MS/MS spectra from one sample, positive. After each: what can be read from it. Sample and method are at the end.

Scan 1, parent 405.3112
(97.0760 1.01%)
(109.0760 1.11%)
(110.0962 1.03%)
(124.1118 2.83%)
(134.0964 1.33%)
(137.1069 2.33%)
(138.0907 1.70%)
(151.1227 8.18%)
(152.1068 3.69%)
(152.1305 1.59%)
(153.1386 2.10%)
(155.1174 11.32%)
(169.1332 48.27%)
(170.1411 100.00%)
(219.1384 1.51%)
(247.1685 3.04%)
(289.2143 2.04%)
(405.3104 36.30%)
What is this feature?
By mass alone: 169.1332 C9H17N2O+, 155.1174 C8H15N2O+, 151.1227 C9H15N2+. Candidate ion formulas, none certain: C24H41N2O3+ (97% of fragment height). RT = 13.0 min

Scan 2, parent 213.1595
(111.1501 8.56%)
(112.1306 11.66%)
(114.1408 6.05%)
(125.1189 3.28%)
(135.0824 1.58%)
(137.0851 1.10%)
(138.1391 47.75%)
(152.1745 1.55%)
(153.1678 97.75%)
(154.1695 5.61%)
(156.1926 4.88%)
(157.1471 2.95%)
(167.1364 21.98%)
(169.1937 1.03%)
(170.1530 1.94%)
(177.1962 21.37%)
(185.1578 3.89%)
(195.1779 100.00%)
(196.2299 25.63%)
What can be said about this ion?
The ion is C11H21N2O2+. This scan alone may not settle the call. Some main peaks are unassigned, so the spectrum may be mixed. RT = 13.4 min

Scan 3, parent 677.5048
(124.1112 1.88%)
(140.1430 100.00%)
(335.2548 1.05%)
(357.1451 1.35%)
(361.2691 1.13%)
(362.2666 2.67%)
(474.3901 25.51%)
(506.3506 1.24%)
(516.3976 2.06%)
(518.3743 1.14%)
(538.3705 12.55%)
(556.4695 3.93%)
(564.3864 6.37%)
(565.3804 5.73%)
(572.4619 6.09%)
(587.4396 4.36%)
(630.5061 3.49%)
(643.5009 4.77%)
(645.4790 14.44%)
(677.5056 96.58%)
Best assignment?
Losses from the precursor: CH4O to 645.4790. By mass alone: 140.1430 C9H18N+. Candidate ion formulas, none certain: C37H70N2NaO7+ (92% of fragment height). RT = 11.9 min

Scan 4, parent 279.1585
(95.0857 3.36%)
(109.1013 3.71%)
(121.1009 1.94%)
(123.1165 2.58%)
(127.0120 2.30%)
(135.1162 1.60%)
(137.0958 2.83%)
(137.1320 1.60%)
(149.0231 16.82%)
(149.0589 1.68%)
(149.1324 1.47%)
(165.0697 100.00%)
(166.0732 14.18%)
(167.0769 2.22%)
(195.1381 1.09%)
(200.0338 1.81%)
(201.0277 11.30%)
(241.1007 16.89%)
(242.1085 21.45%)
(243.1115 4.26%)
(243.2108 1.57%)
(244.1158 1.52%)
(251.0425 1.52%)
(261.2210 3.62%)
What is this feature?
Best ion formula, uncertain: C16H23O4+. RT = 13.5 min.
Assigned peaks: 165.0697 = C13H9+ loss of C3H14O4; 149.0231 = C8H5O3+ loss of C8H18O

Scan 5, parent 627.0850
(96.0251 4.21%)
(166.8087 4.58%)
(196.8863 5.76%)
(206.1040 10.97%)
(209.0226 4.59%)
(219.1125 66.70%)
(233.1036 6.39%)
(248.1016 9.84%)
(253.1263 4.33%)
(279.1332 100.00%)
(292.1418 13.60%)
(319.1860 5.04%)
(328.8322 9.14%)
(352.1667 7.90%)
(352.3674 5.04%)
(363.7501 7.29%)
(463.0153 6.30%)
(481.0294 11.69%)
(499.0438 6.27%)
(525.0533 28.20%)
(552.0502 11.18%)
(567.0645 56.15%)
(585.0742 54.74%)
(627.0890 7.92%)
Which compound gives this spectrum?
Losses from the precursor: C2H2O to 585.0742, C2H4O2 to 567.0645, C6H10O4 to 481.0294. RT = 12.2 min

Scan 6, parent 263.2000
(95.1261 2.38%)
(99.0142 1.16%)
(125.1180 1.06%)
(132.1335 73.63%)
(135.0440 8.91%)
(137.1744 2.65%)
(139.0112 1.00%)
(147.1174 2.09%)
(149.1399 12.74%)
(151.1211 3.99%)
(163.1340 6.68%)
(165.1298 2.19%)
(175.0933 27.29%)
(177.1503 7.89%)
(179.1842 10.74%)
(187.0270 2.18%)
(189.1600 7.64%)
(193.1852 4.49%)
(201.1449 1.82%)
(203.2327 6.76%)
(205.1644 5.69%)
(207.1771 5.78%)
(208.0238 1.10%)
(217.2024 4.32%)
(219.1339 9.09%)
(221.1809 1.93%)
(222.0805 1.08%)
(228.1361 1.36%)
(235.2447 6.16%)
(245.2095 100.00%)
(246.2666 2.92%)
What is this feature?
Best ion formula, uncertain: C17H27O2+. This scan alone may not settle the call. Some main peaks are unassigned, so the spectrum may be mixed. RT = 12.4 min

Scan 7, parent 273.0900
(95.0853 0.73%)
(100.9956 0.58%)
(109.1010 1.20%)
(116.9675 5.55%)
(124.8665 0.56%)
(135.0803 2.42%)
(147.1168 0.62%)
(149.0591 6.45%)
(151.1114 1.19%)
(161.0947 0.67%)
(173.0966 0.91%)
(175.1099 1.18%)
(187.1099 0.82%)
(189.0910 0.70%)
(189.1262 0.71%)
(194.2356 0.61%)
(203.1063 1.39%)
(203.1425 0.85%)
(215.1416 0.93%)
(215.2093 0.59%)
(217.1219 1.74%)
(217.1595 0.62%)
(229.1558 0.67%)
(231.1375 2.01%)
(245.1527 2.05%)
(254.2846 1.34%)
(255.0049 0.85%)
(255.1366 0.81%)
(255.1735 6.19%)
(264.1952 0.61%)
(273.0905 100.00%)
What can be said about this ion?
By mass alone: 151.1114 C10H15O+, 147.1168 C11H15+, 135.0803 C9H11O+, 109.1010 C8H13+, 95.0853 C7H11+. RT = 12.8 min

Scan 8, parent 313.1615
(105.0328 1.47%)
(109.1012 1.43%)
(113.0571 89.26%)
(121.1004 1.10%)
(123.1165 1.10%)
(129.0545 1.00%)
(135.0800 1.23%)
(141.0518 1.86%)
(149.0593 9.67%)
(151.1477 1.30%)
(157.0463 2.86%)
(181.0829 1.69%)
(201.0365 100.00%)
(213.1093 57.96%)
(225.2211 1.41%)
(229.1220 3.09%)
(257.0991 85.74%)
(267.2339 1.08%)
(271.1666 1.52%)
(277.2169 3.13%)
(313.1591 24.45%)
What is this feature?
C14H26NaO6+; most likely C14H26O6 as [M+Na]+. No structure assigned. RT = 13.1 min.
Possible structures for C14H26O6 [M+Na]+ (probability): CC(C)(C)OC(=O)OCCCCOC(=O)OC(C)(C)C (in silico) 14%; not listed 86%
Assigned peaks: 313.1591 = C14H26NaO6+ (precursor); 257.0991 = C10H18NaO6+ loss of C4H8; 213.1093 = C9H18NaO4+ loss of C5H8O2; 201.0365 = C6H10NaO6+ loss of C8H16; 149.0593 = C9H9O2+ loss of C5H17NaO4; 113.0571 = C4H10NaO2+

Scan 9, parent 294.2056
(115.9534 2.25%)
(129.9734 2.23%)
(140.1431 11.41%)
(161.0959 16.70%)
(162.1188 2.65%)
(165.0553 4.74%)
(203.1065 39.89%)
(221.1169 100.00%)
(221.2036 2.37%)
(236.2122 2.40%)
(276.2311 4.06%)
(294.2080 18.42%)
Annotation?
C17H28NO3+; most likely C17H24O3 as [M+NH4]+. No structure assigned. RT = 12.7 min.
Assigned peaks: 294.2080 = C17H28NO3+ (precursor); 221.1169 = C13H17O3+ loss of C4H11N; 165.0553 = C9H9O3+ loss of C8H19N; 161.0959 = C11H13O+ loss of C6H15NO2

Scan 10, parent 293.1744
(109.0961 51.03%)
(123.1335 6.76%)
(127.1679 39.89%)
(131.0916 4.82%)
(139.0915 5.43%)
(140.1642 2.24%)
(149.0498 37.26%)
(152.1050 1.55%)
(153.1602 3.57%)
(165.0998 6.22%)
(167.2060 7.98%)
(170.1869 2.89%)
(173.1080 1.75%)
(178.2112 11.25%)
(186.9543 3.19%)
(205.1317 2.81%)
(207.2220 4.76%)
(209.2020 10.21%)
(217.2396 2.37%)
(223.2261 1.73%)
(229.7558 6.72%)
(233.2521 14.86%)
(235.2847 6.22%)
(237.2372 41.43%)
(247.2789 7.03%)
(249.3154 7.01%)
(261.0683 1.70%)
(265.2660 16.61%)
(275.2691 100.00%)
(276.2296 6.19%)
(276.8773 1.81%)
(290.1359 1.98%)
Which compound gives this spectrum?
The ion is C17H25O4+. This scan alone may not settle the call. Some main peaks are unassigned, so the spectrum may be mixed. RT = 13.4 min

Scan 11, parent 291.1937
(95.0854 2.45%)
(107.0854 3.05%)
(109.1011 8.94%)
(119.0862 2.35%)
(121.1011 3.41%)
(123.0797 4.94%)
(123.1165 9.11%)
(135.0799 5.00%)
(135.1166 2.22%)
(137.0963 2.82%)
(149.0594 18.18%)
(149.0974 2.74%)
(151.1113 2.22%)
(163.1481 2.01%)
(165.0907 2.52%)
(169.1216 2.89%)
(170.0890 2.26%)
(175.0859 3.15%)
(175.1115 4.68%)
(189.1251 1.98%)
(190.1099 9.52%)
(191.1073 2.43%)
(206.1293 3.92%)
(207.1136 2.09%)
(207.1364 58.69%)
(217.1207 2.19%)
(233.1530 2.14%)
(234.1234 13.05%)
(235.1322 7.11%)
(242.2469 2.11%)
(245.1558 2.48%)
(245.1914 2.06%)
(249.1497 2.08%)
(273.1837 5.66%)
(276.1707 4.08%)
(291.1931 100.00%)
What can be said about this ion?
Losses from the precursor: C4H8 to 235.1322. By mass alone: 123.1165 C9H15+, 121.1011 C9H13+, 109.1011 C8H13+, 107.0854 C8H11+. RT = 12.1 min

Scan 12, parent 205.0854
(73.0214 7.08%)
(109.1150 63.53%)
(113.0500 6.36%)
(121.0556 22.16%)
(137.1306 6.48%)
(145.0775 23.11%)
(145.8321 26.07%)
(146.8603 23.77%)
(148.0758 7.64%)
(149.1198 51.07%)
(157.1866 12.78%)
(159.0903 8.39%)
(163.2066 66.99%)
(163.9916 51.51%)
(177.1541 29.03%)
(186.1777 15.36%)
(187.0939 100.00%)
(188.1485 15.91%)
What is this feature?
Best ion formula, uncertain: C12H13O3+. This scan alone may not settle the call. Some main peaks are unassigned, so the spectrum may be mixed. RT = 12.8 min

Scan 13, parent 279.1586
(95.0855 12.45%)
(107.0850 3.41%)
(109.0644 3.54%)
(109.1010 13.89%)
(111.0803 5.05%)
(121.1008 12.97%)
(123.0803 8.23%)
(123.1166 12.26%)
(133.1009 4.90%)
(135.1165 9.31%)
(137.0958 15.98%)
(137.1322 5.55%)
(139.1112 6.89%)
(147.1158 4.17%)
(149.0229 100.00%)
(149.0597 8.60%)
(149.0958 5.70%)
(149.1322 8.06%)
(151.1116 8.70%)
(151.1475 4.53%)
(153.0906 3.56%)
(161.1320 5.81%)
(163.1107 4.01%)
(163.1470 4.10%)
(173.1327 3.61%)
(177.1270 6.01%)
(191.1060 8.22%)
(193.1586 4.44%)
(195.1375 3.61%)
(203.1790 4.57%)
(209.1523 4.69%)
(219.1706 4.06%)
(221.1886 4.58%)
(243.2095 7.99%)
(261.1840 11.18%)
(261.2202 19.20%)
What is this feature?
C16H23O4+; most likely C16H22O4 as [M+H]+. No structure assigned. Class: Benzene and substituted derivatives. RT = 12.5 min.
Possible structures for C16H22O4 [M+H]+ (probability): Dibutyl phthalate, CCCCOC(=O)c1ccccc1C(=O)OCCCC 28%; Diisobutyl phthalate, CC(C)COC(=O)c1ccccc1C(=O)OCC(C)C 15%; MEHP, CCCCC(CC)COC(=O)c1ccccc1C(=O)O 11%; Octyl hydrogen phthalate, CCCCCCCCOC(=O)c1ccccc1C(=O)O 7%; di-sec-butyl phthalate, CCC(C)OC(=O)c1ccccc1C(=O)OC(C)CC 3%; not listed 36%
Assigned peaks: 209.1523 = C13H21O2+ loss of C3H2O2; 193.1586 = C13H21O+ loss of C3H2O3; 191.1060 = C12H15O2+ loss of C4H8O2; 177.1270 = C12H17O+ loss of C4H6O3; 163.1470 = C12H19+ loss of C4H4O4; 163.1107 = C11H15O+ loss of C5H8O3; 161.1320 = C12H17+ loss of C4H6O4; 151.1475 = C11H19+ loss of C5H4O4; 151.1116 = C10H15O+ loss of C6H8O3; 149.1322 = C11H17+ loss of C5H6O4; 149.0958 = C10H13O+ loss of C6H10O3; 149.0597 = C9H9O2+ loss of C7H14O2; 149.0229 = C8H5O3+ loss of C8H18O; 147.1158 = C11H15+ loss of C5H8O4; 139.1112 = C9H15O+ loss of C7H8O3; 137.1322 = C10H17+ loss of C6H6O4; 137.0958 = C9H13O+ loss of C7H10O3; 135.1165 = C10H15+ loss of C6H8O4; 133.1009 = C10H13+ loss of C6H10O4; 123.1166 = C9H15+ loss of C7H8O4; 123.0803 = C8H11O+ loss of C8H12O3; 121.1008 = C9H13+ loss of C7H10O4; 111.0803 = C7H11O+ loss of C9H12O3; 109.1010 = C8H13+ loss of C8H10O4; 95.0855 = C7H11+ loss of C9H12O4

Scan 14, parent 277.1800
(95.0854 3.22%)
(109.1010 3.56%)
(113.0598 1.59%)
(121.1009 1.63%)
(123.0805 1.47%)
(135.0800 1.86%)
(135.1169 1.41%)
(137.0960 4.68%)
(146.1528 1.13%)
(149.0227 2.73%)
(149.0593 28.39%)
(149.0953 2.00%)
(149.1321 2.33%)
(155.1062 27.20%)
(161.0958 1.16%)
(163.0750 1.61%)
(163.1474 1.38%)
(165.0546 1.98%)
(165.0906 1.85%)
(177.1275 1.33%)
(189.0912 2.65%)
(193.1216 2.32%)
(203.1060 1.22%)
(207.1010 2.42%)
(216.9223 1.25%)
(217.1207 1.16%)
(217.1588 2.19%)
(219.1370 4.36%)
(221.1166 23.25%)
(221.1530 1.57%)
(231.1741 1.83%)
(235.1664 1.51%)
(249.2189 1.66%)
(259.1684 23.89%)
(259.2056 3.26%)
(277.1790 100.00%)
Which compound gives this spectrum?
C17H25O3+; most likely C17H24O3 as [M+H]+. No structure assigned. RT = 12.7 min.
Assigned peaks: 277.1790 = C17H25O3+ (precursor); 259.1684 = C17H23O2+ loss of H2O; 231.1741 = C16H23O+ loss of CH2O2; 221.1530 = C14H21O2+ loss of C3H4O; 221.1166 = C13H17O3+ loss of C4H8; 219.1370 = C14H19O2+ loss of C3H6O; 217.1588 = C15H21O+ loss of C2H4O2; 207.1010 = C12H15O3+ loss of C5H10; 203.1060 = C13H15O2+ loss of C4H10O; 193.1216 = C12H17O2+ loss of C5H8O; 189.0912 = C12H13O2+ loss of C5H12O; 177.1275 = C12H17O+ loss of C5H8O2; 165.0906 = C10H13O2+ loss of C7H12O; 165.0546 = C9H9O3+ loss of C8H16; 163.1474 = C12H19+ loss of C5H6O3; 163.0750 = C10H11O2+ loss of C7H14O; 161.0958 = C11H13O+ loss of C6H12O2; 155.1062 = C9H15O2+ loss of C8H10O; 149.1321 = C11H17+ loss of C6H8O3; 149.0953 = C10H13O+ loss of C7H12O2; 149.0593 = C9H9O2+ loss of C8H16O; 149.0227 = C8H5O3+ loss of C9H20; 137.0960 = C9H13O+ loss of C8H12O2; 135.1169 = C10H15+ loss of C7H10O3; 135.0800 = C9H11O+ loss of C8H14O2; 123.0805 = C8H11O+ loss of C9H14O2; 121.1009 = C9H13+ loss of C8H12O3; 113.0598 = C6H9O2+ loss of C11H16O; 109.1010 = C8H13+ loss of C9H12O3; 95.0854 = C7H11+ loss of C10H14O3

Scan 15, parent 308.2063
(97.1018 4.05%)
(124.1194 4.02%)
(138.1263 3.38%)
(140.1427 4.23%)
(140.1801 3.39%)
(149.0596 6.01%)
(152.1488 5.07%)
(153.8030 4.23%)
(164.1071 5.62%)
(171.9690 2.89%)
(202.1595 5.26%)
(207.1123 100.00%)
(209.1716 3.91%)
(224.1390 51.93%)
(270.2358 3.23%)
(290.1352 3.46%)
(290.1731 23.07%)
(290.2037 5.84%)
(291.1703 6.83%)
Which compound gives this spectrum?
By mass alone: 164.1071 C10H14NO+. RT = 12.6 min

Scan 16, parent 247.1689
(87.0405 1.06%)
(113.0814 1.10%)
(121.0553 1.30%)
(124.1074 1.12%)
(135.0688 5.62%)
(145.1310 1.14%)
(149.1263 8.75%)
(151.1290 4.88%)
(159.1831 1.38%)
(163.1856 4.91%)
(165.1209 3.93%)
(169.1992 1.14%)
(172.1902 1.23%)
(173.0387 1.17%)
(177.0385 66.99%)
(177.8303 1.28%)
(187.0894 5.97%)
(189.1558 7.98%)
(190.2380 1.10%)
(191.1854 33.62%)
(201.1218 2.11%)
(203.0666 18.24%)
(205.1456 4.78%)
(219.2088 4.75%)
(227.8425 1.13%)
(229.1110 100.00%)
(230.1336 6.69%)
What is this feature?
The ion is C16H23O2+. This scan alone may not settle the call. Some main peaks are unassigned, so the spectrum may be mixed. RT = 13.4 min

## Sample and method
Organism or sample type: Homo sapiens
Instrument: LTQ Orbitrap Velos
Study design: Primary human airway epithelial cells were infected with icMERS-CoV or mock-infected and collected over a time course (0 to 48 h) for lipidomics. The design allows comparison of infected versus mock cells at matched time points.
Preparation in this study: MPLEx chloroform/methanol extraction; lipid (organic) phase analysed by LC-MS/MS on LTQ Orbitrap Velos, positive mode, HSS T3 column.
Material: primary human airway epithelial cells
Extract: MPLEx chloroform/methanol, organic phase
Treatment: icMERS-CoV infection
Time: 0 h
Method: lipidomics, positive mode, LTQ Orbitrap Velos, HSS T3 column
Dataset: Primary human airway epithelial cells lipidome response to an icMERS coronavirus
